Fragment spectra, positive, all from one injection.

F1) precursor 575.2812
main peaks, above 10% of base peak:
120.082 [C8H10N+] 169.107 [C7H13N4O+] 171.075 183.150 [C10H19N2O+] 197.104 217.131 219.079 [C16H11O+] 331.159 428.217 573.310
ID: Ion C27H39N6O8+, likely [M+H]+ of C27H38N6O8; structure open. Class: Polypeptides. A better scan would help confirm this. Confidence 0.86. RT 2.9 min.
Candidates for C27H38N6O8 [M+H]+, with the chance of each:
39% NC(=O)CCC(NC(=O)C1CCCN1C(=O)C1CCCN1C(=O)C(N)Cc1ccccc1)C(=O)NC(CO)C(=O)O
4% CC(NC(=O)CNC(=O)C1CCCN1C(=O)C1CCCN1C(=O)C(N)Cc1ccccc1)C(=O)NC(CO)C(=O)O (in silico)
57% none of these

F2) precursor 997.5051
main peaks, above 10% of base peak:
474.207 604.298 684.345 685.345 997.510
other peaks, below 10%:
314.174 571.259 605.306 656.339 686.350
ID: Tentative composition C46H69N12O13+. A better scan would help confirm this. Confidence 0.69. RT 2.9 min.

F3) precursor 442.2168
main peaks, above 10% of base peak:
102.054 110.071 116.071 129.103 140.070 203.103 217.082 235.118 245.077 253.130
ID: Small ions: 116.071 C5H10NO2+, 102.054 C4H8NO2+. RT 2.9 min.

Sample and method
Acquired on: maXis
Treatment: Tyrosocholic acid
Setting: bioreactor
Time: 3 h
Project: Bile Acid Bioreactor Samples
Accession: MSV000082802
